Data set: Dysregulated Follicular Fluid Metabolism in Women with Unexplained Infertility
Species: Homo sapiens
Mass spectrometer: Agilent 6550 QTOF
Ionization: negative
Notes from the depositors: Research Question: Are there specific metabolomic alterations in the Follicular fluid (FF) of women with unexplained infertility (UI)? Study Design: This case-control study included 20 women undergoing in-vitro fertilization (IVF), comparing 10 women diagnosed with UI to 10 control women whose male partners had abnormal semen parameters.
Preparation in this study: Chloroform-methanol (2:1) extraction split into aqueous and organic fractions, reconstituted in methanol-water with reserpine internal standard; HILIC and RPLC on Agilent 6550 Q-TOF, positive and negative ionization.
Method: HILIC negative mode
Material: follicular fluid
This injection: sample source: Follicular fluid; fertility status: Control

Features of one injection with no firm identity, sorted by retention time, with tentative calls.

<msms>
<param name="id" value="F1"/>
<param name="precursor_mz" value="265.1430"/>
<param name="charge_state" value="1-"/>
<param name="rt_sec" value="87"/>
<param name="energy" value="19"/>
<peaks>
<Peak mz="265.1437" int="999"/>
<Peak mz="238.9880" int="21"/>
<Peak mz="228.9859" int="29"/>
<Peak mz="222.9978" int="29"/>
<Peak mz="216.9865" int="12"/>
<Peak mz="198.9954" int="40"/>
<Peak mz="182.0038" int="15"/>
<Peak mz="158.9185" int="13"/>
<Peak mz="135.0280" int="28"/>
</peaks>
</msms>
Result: Ion formula probably C15H21O4-. This scan alone may not settle the call.

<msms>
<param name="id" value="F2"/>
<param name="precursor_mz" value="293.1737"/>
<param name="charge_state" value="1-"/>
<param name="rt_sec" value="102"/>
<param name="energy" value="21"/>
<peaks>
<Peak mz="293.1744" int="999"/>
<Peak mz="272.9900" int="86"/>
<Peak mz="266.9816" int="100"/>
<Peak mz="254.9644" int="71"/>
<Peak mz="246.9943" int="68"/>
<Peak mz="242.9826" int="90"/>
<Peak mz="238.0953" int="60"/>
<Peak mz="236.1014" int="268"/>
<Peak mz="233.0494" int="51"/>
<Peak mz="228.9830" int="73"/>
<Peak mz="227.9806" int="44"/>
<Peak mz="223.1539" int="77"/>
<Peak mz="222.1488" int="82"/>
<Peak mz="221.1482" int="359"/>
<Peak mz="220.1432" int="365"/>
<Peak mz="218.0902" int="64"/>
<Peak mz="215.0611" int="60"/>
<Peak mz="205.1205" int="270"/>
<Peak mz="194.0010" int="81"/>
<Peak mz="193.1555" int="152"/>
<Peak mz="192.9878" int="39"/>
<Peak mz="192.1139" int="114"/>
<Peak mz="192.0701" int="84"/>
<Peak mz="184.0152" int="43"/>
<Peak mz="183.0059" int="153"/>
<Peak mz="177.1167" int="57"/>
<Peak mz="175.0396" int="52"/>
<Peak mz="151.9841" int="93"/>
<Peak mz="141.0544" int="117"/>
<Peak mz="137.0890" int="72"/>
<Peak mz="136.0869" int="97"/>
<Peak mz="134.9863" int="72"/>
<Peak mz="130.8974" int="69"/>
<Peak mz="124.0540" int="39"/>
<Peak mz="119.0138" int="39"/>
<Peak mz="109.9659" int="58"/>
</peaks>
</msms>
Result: Likely formula C17H26O4 ([M-H]-, ion C17H25O4-).

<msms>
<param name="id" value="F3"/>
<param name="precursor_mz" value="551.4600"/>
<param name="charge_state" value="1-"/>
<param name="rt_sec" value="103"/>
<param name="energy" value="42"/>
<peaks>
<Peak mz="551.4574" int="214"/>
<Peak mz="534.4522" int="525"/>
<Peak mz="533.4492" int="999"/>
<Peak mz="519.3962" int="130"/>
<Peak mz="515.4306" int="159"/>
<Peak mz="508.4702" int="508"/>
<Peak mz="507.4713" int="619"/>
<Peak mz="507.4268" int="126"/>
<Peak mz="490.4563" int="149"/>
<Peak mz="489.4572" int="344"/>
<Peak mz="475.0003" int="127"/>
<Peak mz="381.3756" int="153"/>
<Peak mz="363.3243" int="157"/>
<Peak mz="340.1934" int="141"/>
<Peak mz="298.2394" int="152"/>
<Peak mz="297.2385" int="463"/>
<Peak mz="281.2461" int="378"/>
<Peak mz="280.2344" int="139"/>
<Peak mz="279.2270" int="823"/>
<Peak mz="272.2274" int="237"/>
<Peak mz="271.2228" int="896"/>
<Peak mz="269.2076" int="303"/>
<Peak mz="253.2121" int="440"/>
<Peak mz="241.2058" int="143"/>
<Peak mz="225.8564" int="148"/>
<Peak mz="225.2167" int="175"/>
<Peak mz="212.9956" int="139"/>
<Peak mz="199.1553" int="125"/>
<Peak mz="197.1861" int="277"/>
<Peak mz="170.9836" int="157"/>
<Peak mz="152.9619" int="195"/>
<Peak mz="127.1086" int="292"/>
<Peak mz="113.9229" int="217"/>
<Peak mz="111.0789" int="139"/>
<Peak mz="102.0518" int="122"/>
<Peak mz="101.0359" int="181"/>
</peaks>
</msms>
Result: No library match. No formula scored well. Neutral losses: H2O to 533.4492, CO2 to 507.4713.

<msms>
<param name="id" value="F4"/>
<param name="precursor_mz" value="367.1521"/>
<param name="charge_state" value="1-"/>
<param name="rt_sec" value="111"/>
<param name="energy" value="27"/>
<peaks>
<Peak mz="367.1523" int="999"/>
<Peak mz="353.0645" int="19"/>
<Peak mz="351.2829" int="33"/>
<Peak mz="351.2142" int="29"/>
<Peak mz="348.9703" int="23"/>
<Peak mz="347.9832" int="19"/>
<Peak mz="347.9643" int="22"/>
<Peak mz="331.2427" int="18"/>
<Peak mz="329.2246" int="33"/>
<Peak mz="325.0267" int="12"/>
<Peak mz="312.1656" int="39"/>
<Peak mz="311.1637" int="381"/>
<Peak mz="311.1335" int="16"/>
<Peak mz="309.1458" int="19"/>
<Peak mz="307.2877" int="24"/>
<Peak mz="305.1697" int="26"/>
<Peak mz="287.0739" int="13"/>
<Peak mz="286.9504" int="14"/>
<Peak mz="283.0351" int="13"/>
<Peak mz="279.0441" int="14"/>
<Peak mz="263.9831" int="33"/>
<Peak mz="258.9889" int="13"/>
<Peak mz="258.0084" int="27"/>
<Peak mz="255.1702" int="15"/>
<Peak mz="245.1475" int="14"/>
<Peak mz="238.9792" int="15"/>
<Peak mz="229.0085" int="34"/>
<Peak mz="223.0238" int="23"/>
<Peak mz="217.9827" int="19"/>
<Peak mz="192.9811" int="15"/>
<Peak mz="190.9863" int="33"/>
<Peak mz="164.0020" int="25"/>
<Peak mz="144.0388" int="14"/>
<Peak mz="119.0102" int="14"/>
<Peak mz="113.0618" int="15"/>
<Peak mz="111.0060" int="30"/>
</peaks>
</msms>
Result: Ion formula probably C22H23O5-.
Assigned peaks: 309.1458 = C20H21O3-; 311.1637 = C20H23O3-; 367.1523 = C22H23O5- (precursor)

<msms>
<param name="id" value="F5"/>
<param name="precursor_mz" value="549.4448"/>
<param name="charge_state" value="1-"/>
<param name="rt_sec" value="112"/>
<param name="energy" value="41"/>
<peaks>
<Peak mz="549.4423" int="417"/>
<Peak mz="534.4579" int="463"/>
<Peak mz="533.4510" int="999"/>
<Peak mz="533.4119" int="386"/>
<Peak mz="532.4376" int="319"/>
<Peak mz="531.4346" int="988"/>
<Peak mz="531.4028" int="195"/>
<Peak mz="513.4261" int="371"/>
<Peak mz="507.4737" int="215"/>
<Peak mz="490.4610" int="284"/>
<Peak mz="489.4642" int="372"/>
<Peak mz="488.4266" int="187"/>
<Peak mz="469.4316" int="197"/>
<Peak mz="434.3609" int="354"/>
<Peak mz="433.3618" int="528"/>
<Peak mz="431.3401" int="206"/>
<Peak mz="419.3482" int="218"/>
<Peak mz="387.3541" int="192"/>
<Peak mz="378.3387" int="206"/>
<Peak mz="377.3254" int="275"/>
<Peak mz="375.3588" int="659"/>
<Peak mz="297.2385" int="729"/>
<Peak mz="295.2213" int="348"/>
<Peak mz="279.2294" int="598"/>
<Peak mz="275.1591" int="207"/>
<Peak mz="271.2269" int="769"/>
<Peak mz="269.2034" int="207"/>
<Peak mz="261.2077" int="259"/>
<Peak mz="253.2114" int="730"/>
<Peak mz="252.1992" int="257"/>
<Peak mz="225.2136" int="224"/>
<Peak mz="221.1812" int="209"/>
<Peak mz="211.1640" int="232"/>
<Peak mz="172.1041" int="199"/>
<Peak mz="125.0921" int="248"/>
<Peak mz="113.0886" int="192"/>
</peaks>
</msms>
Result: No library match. Candidate ion formulas, none certain: C29H61N2O7- (63% of fragment height). The first would be C29H62N2O7 as [M-H]-. Assuming C29H61N2O7-: peaks explained: 533.4119 C28H57N2O7-, 531.4346 C29H59N2O6-, 513.4261 C29H57N2O5-, 488.4266 C28H58NO5-, 469.4316 C28H57N2O3-, 434.3609 C27H48NO3-, 433.3618 C23H49N2O5-, 419.3482 C27H47O3-, 387.3541 C22H47N2O3-, 377.3254 C21H45O5-, 375.3588 C26H47O-, 295.2213 C13H31N2O5-, 279.2294 C18H31O2-, 275.1591 C12H23N2O5-, 271.2269 C16H31O3-. Neutral losses: H2O to 531.4346.

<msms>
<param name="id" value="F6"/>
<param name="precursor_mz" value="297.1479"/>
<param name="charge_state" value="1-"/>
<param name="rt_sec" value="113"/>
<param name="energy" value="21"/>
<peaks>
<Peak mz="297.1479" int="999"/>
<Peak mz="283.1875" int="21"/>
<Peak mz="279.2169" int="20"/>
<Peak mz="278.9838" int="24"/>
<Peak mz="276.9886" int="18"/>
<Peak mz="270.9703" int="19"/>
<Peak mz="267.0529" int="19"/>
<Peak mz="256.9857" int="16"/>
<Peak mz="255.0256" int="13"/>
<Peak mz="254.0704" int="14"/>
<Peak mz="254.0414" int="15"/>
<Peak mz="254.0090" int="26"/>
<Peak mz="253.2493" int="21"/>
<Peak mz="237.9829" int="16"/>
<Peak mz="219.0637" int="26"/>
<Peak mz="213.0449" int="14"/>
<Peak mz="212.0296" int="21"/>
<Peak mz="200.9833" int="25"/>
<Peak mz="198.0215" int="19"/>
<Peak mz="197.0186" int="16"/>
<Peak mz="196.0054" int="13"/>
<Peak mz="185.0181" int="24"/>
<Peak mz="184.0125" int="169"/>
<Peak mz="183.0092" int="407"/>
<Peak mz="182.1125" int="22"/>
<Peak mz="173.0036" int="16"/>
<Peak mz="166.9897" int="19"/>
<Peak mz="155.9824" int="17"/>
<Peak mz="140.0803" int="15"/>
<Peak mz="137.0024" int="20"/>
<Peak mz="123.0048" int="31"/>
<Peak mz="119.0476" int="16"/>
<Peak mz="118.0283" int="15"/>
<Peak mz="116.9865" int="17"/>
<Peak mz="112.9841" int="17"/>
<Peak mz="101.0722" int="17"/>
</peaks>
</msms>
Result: Ion formula probably C19H21O3-.

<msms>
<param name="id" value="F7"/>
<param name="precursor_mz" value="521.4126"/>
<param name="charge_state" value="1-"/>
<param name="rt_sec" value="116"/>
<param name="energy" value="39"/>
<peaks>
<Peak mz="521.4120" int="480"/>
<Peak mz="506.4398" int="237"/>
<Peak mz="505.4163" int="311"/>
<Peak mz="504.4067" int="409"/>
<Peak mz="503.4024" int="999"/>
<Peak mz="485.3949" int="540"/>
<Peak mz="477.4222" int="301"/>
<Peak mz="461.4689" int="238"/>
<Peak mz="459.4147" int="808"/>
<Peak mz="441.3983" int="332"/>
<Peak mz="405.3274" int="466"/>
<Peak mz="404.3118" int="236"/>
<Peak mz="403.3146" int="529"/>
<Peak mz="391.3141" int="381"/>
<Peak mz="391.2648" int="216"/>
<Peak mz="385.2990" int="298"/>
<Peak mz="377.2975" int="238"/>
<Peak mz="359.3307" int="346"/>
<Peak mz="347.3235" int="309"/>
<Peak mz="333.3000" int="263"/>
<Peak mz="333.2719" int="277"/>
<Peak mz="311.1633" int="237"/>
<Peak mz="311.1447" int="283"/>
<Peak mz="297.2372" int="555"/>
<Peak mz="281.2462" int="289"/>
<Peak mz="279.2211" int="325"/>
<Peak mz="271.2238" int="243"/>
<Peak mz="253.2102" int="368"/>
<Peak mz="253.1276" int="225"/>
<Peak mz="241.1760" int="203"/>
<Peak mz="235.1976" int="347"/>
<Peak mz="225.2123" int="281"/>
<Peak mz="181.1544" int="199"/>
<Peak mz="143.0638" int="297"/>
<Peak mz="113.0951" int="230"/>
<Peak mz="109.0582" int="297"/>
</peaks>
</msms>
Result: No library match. No formula scored well. Neutral losses: H2O to 503.4024, CO2 to 477.4222.

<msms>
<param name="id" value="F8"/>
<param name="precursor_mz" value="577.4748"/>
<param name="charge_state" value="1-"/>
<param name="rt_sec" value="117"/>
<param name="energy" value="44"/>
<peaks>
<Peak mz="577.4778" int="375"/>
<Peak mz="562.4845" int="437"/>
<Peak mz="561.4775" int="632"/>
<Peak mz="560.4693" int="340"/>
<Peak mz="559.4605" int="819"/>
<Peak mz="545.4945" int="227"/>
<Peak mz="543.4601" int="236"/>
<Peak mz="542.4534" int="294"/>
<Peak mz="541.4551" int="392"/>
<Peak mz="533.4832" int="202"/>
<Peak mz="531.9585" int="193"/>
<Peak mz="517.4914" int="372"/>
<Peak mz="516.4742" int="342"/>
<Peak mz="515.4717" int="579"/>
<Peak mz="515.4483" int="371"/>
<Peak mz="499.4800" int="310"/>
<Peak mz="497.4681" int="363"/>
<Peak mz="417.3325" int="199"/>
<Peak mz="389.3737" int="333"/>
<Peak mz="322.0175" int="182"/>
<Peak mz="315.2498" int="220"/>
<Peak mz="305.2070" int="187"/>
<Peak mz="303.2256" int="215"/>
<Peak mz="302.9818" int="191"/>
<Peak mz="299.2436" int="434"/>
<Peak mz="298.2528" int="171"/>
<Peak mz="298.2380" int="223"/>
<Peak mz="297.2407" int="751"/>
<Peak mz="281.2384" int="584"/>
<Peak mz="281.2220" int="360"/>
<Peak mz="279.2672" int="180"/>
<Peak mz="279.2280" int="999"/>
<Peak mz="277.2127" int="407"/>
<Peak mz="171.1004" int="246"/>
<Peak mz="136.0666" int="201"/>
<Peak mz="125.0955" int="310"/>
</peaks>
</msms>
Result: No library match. No formula scored well. Neutral losses: 2 H2O to 541.4551, CO2 to 533.4832.

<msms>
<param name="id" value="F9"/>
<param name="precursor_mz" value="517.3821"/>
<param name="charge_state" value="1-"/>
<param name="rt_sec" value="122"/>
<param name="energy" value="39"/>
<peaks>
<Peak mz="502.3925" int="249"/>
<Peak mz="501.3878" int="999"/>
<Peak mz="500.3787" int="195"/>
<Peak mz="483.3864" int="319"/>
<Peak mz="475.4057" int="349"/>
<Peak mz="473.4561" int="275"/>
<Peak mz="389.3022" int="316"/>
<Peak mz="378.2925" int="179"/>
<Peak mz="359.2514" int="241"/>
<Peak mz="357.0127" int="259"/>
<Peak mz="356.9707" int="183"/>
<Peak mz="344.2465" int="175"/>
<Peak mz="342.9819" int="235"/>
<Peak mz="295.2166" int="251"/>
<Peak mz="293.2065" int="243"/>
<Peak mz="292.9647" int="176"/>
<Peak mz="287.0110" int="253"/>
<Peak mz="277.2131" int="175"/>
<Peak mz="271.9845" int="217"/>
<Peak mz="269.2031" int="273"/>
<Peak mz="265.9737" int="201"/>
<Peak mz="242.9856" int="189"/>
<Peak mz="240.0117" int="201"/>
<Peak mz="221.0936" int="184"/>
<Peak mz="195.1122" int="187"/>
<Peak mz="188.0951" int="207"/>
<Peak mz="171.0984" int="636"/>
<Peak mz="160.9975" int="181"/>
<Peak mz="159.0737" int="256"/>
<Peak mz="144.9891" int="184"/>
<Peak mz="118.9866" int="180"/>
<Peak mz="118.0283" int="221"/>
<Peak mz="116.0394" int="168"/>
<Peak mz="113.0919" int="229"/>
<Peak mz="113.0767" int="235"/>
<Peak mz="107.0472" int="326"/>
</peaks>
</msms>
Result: Ion formula C30H54NaO5-; adduct and structure open. This ion alone may not settle the call. Some main peaks are unassigned, so the spectrum may be mixed.

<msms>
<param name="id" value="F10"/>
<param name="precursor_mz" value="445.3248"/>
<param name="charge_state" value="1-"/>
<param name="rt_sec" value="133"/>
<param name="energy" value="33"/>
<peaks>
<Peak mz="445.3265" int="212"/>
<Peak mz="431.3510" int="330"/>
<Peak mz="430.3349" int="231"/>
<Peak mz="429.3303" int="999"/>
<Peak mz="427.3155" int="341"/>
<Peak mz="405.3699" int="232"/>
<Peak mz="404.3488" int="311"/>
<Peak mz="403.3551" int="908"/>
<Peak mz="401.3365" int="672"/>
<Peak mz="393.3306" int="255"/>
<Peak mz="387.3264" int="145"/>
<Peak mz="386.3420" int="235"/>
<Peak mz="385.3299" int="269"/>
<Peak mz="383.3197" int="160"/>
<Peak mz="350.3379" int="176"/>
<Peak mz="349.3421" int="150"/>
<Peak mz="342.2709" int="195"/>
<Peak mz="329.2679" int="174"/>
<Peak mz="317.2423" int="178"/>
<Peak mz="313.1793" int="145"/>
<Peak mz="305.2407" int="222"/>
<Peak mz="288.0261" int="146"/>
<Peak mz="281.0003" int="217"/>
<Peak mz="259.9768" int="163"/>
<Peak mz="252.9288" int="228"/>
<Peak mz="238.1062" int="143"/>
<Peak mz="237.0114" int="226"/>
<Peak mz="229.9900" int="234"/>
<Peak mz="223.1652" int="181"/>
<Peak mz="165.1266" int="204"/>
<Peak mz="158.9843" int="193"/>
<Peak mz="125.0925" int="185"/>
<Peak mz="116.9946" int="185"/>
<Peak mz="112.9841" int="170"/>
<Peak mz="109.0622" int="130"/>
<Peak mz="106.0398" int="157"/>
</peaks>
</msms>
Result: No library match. No formula scored well. Neutral losses: H2O to 427.3155, CO2 to 401.3365. Low-mass fragments fit 106.0398 C5H4N3-.

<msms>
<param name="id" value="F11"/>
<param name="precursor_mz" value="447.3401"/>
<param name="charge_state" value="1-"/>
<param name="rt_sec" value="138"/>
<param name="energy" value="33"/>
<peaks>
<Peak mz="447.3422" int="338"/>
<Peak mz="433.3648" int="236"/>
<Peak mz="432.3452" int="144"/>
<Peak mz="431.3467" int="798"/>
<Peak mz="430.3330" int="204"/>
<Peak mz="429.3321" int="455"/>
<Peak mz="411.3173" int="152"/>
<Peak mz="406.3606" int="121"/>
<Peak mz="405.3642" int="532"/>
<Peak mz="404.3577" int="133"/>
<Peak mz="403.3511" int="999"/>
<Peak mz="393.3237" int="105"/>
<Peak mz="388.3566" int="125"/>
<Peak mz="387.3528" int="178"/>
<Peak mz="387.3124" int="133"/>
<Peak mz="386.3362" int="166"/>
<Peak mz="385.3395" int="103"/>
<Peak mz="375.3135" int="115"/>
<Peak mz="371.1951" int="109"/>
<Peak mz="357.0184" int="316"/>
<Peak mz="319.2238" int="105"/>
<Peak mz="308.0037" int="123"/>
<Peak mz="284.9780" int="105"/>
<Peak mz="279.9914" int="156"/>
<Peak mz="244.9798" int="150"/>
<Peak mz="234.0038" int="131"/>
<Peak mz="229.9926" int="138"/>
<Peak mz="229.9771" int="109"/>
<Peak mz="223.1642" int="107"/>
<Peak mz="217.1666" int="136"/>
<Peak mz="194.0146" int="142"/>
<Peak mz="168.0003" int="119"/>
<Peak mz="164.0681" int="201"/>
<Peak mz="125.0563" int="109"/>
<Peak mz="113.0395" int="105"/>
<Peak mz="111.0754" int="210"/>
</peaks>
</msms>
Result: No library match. No formula scored well. Neutral losses: 2 H2O to 411.3173, CO2 to 403.3511. Low-mass fragments fit 113.0395 C9H5-.

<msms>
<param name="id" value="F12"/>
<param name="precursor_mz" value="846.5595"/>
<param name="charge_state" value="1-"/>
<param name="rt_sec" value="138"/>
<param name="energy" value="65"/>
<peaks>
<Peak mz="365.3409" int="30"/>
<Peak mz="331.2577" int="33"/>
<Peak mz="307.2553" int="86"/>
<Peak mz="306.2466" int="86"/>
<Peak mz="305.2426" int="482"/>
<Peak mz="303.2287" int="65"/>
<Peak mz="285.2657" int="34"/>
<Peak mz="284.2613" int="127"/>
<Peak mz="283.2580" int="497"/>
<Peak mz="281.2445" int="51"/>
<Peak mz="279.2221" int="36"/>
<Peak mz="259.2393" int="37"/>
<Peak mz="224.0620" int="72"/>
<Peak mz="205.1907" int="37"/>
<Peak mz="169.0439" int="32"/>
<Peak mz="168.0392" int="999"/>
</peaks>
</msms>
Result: Ion formula probably C48H81NO9P-.

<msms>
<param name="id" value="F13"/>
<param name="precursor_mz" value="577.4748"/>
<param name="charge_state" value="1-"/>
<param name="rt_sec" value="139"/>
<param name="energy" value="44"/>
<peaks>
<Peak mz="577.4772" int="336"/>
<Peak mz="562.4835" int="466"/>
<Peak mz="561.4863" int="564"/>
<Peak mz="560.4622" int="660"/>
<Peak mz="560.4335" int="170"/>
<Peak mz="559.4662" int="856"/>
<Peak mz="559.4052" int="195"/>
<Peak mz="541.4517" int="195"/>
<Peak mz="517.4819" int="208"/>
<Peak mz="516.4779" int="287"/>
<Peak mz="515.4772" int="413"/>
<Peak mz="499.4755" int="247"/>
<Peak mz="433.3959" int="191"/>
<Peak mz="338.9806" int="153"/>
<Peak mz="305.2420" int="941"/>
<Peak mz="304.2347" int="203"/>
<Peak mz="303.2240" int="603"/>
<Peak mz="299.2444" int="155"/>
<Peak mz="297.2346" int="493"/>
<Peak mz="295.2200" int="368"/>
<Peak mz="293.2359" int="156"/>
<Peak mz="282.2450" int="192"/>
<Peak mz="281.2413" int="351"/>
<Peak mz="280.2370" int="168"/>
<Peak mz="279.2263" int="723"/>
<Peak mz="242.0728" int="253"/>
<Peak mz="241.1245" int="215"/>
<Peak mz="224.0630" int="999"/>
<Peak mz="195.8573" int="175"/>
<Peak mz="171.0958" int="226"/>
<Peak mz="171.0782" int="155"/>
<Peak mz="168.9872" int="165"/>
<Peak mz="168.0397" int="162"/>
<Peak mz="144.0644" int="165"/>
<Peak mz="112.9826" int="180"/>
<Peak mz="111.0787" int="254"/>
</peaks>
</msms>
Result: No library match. No formula scored well. Neutral losses: 2 H2O to 541.4517. Low-mass fragments fit 168.0397 C6H6N3O3-.

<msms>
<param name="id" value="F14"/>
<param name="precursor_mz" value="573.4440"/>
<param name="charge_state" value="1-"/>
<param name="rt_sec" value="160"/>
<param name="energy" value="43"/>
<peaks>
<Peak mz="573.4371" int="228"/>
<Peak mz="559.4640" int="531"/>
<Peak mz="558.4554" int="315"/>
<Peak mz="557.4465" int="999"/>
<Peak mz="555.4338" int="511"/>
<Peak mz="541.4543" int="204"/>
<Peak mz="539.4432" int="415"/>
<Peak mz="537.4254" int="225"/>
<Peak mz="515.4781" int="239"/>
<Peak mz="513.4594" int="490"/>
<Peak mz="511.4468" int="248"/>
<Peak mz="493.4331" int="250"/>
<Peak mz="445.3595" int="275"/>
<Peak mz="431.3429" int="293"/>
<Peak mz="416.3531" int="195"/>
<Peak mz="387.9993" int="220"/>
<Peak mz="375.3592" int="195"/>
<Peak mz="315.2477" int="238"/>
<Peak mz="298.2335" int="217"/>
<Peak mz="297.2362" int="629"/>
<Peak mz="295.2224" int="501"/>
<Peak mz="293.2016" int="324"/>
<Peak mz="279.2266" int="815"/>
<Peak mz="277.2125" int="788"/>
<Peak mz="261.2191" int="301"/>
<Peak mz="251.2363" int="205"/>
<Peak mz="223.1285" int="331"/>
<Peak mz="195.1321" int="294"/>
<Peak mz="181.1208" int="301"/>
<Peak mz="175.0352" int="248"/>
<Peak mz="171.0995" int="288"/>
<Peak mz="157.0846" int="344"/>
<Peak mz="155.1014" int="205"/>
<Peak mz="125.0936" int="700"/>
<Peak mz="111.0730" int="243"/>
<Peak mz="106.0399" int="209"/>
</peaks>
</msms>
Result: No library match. No formula scored well. Neutral losses: H2O to 555.4338. Low-mass fragments fit 106.0399 C5H4N3-.

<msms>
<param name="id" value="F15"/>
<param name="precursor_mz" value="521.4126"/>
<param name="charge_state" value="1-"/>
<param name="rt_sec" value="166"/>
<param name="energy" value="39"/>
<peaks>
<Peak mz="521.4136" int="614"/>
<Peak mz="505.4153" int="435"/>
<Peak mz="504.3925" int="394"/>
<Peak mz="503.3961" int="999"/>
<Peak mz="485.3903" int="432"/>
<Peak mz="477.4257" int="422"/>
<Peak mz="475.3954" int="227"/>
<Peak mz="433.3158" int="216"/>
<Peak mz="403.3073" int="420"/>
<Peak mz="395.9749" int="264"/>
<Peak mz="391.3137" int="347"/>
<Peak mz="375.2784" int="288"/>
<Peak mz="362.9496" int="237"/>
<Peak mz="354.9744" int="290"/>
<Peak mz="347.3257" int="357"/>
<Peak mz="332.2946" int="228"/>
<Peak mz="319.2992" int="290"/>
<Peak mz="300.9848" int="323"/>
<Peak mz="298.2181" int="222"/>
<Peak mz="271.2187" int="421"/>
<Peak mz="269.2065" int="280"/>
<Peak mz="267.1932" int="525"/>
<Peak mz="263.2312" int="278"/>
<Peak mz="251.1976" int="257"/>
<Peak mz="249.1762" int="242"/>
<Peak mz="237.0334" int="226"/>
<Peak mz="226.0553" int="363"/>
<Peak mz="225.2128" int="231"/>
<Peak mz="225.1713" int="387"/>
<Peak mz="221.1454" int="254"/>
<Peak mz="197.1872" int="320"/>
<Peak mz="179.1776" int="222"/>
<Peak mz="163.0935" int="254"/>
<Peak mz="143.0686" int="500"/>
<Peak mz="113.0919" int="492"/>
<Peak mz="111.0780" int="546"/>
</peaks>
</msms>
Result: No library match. No formula scored well. Neutral losses: 2 H2O to 485.3903.
